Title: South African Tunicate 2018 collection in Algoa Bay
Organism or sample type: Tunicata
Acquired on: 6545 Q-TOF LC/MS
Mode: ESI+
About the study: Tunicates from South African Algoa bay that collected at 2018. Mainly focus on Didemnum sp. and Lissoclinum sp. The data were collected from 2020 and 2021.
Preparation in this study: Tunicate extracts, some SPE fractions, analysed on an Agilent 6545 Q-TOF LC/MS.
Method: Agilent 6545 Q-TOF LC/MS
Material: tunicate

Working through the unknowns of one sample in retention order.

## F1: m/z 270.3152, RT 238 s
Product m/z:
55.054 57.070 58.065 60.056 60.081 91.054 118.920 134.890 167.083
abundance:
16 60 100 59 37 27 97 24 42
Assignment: Tentative composition C18H40N+.

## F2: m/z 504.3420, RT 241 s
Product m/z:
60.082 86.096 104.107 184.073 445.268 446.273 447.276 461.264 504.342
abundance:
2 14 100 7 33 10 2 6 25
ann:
- [C5H12N+] [C5H14NO+] - [C21H43NaO6P+] - - - [C24H52NNaO6P+ precursor]
Assignment: A weak lead: LPC O-16:0, C24H52NO6P, [M+Na]+.

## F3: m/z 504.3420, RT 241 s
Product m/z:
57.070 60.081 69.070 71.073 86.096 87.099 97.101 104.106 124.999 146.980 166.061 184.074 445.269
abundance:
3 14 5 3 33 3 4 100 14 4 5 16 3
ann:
- [C3H10N+] [C5H9+] - [C5H12N+] - - [C5H14NO+] - - - - -
Assignment: A weak lead: LPC O-16:0, C24H52NO6P, [M+Na]+. A better scan would help confirm this.

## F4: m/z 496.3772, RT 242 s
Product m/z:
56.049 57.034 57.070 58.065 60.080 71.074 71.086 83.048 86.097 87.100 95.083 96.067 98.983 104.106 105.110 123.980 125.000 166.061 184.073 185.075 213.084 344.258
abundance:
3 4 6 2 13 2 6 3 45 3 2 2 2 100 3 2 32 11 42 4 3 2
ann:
- - [C4H9+] - [C3H10N+] - [C5H11+] - [C5H12N+] - - - - [C5H14NO+] - - [C2H6O4P+] [C9H10O3+•] [C5H15NO4P+] - - -
Assignment: A weak lead: LPC O-17:0, C25H54NO6P, [M+H]+.

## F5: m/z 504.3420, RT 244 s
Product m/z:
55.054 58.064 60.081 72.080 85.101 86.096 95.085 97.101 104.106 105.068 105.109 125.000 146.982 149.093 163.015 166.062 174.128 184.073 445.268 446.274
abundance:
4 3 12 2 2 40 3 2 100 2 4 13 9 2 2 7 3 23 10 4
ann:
- - [C3H10N+] - - [C5H12N+] - - [C5H14NO+] - - - [C2H5NaO4P+] - - - - - [C21H43NaO6P+] -
Assignment: A weak lead: LPC O-16:0, C24H52NO6P, [M+Na]+. A better scan would help confirm this.

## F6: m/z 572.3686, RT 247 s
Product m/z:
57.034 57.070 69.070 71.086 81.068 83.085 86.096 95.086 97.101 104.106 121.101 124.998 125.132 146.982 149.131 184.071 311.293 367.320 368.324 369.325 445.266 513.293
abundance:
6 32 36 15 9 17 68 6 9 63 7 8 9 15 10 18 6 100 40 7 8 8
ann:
- [C4H9+] [C5H9+] [C5H11+] - [C6H11+] [C5H12N+] [C7H11+] [C7H13+] [C5H14NO+] [C9H13+] - [C9H17+] [C2H5NaO4P+] [C11H17+] [C9H12O4+•] [C20H39O2+] [C23H43O3+] - - [C21H43NaO6P+] [C25H47NaO7P+]
Assignment: Likely the lipid LPC 20:1 (C28H56NO7P, [M+Na]+).

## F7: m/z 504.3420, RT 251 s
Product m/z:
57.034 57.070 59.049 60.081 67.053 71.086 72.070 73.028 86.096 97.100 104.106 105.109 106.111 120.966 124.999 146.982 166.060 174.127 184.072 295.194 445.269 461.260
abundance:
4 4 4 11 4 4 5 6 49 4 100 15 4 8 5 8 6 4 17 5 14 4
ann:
[C3H5O+] - [C3H7O+] [C3H10N+] [C5H7+] [C5H11+] - [C3H5O2+] [C5H12N+] - [C5H14NO+] - - - - [C2H5NaO4P+] - [C12H16N+] - - [C21H43NaO6P+] -
Assignment: Likely the lipid LPC O-16:0 (C24H52NO6P, [M+Na]+).

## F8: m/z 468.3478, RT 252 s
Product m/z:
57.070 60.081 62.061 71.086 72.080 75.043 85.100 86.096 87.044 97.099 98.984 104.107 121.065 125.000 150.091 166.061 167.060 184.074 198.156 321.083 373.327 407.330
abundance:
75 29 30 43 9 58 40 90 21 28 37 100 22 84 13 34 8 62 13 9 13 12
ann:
[C4H9+] [C3H10N+] - [C5H11+] [C4H10N+] [C3H7O2+] [C6H13+] [C5H12N+] [C4H7O2+] - [H4O4P+] [C5H14NO+] - [C2H6O4P+] [C9H12NO+] [C5H13NO3P+] - - - - - -
Assignment: Tentative composition C23H51NO6P+. A better scan would help confirm this.

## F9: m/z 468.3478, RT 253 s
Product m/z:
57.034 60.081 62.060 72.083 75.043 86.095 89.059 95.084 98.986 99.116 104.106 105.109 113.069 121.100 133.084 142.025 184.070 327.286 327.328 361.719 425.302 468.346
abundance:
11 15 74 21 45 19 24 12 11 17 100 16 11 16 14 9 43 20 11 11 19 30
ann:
[C3H5O+] [C3H10N+] [C2H8NO+] - [C3H7O2+] [C5H12N+] - - - [C7H15+] [C5H14NO+] - - [C9H13+] - - - - - - [C21H46O6P+] [C23H51NO6P+ precursor]
Assignment: Tentative composition C23H51NO6P+. A better scan would help confirm this.

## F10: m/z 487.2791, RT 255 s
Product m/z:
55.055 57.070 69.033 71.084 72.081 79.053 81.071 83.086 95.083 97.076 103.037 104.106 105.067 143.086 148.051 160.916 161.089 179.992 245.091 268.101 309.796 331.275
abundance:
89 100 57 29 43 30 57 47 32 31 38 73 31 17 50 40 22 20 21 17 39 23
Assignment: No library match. Formula: undetermined. Low-mass fragments fit 104.106 C5H14NO+, 97.076 C5H9N2+, 83.086 C6H11+, 79.053 C6H7+, 72.081 C4H10N+, 57.070 C4H9+.

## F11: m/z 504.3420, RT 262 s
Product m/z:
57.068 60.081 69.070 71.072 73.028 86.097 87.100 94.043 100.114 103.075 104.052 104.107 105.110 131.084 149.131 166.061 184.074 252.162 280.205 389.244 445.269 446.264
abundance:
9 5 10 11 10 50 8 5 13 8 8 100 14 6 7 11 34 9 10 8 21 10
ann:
- [C3H10N+] [C5H9+] - [C3H5O2+] [C5H12N+] - - - [C5H11O2+] - [C5H14NO+] - [C10H11+] [C11H17+] - - - - - [C21H43NaO6P+] [C20H42NNaO6P+]
Assignment: A weak lead: LPC O-16:0, C24H52NO6P, [M+Na]+. A better scan would help confirm this.

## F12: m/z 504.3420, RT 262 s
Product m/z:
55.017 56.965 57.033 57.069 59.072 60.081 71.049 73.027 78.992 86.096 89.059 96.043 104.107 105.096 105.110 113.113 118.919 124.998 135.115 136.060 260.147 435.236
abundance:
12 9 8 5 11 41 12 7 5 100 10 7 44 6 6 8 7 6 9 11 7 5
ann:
[C3H3O+] - [C3H5O+] [C4H9+] - [C3H10N+] [C4H7O+] - - [C5H12N+] - - [C5H14NO+] - - - - - [C10H15+] - - -
Assignment: A weak lead: LPC O-16:0, C24H52NO6P, [M+Na]+. A better scan would help confirm this.

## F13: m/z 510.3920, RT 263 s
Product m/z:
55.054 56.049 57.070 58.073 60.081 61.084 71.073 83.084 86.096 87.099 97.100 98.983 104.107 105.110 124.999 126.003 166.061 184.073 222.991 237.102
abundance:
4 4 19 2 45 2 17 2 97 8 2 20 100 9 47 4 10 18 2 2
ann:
[C4H7+] [C3H6N+] [C4H9+] - [C3H10N+] - - - [C5H12N+] - - - [C5H14NO+] - [C2H6O4P+] - [C5H13NO3P+] [C5H15NO4P+] - -
Assignment: C26H57NO6P+; most likely C26H56NO6P as [M+H]+. No structure assigned.

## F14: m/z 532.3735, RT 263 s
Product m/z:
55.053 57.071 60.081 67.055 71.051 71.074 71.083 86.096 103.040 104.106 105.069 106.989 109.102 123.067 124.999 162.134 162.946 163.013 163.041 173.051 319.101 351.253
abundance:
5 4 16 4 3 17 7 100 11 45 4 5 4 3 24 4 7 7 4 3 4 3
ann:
[C4H7+] - [C3H10N+] [C5H7+] - - - [C5H12N+] - [C5H14NO+] [C8H9+] [C2H4O3P+] - - - - - [C3H9NaO4P+] - - - -
Assignment: Likely the lipid LPC O-18:0 (C26H56NO6P, [M+Na]+).

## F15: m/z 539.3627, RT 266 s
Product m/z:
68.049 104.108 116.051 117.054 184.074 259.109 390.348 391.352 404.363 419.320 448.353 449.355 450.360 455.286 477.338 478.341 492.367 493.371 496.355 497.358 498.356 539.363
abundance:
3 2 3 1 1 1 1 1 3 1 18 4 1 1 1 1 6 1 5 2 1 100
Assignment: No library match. Formula: undetermined. Losses from the precursor: HNCO to 496.355. Low-mass fragments fit 68.049 C4H6N+.

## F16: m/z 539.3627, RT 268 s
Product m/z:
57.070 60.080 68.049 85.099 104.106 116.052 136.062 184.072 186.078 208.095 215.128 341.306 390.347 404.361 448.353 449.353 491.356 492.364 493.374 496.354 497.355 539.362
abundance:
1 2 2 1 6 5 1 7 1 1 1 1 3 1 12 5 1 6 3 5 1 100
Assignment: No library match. Candidate ion formulas, none certain: C28H51N4O4S+ 0.09. Losses from the precursor: HNCO to 496.354, CH4S to 491.356. Low-mass fragments fit 104.106 C5H14NO+, 68.049 C4H6N+, 60.080 C3H10N+, 57.070 C4H9+.

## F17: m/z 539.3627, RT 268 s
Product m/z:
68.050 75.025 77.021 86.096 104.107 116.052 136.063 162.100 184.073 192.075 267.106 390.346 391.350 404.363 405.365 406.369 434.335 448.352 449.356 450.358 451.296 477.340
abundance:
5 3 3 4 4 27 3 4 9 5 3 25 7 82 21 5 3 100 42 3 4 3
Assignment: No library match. Candidate ion formulas, none certain: C28H51N4O4S+ 0.10.

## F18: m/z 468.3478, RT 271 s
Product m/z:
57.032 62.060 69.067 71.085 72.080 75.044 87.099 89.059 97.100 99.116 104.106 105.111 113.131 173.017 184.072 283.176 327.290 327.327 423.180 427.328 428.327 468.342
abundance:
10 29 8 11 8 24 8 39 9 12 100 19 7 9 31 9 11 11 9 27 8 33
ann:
- [C2H8NO+] - [C5H11+] [C4H10N+] [C3H7O2+] - - [C7H13+] [C7H15+] [C5H14NO+] - [C8H17+] - [C5H15NO4P+] - - - - - - [C23H51NO6P+ precursor]
Assignment: Ion formula C23H51NO6P+; adduct and structure open. A better scan would help confirm this.

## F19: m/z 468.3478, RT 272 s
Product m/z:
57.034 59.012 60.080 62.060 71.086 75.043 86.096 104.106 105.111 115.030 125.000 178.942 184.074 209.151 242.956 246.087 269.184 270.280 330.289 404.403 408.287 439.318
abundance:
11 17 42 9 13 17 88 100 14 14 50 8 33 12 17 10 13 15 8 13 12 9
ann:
[C3H5O+] [C2H3O2+] [C3H10N+] [C2H8NO+] [C5H11+] [C3H7O2+] [C5H12N+] [C5H14NO+] - - - - - - - - - - - - [C20H43NO5P+] [C22H48O6P+]
Assignment: Likely the lipid LPC O-15:0 (C23H50NO6P, [M+H]+). A better scan would help confirm this.

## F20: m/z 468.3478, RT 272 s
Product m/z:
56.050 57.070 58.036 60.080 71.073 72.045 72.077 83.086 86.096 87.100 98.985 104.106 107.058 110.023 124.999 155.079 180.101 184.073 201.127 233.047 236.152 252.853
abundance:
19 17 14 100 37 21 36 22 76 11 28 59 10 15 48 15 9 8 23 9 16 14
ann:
[C3H6N+] [C4H9+] - [C3H10N+] - [C3H6NO+] - - [C5H12N+] - - [C5H14NO+] - [C5H4NO2+] [C2H6O4P+] - [C10H14NO2+] [C5H15NO4P+] [C14H17O+] - - -
Assignment: Likely the lipid LPC O-15:0 (C23H50NO6P, [M+H]+).

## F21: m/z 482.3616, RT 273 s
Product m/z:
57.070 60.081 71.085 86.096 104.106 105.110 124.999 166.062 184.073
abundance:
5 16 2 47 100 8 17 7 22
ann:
[C4H9+] [C3H10N+] - [C5H12N+] [C5H14NO+] - [C2H6O4P+] [C5H13NO3P+] [C5H15NO4P+]
Assignment: C24H53NO6P+; most likely C24H52NO6P as [M+H]+. No structure assigned.

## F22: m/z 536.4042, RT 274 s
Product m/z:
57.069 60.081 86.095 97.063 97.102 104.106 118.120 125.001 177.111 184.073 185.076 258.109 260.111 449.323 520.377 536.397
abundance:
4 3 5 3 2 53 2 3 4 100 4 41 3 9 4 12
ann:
- - [C5H12N+] - - [C5H14NO+] - - - [C5H15NO4P+] - [C8H21NO6P+] - - - -
Assignment: C28H59NO6P+; most likely C28H58NO6P as [M+H]+. No structure assigned.
Possible structures for C28H58NO6P [M+H]+ (probability): 17% CC(=CCOCC(O)COP(=O)([O-])OCC[N+](C)(C)C)CCCC(C)CCCC(C)CCCC(C)C (in silico) | 83% something else
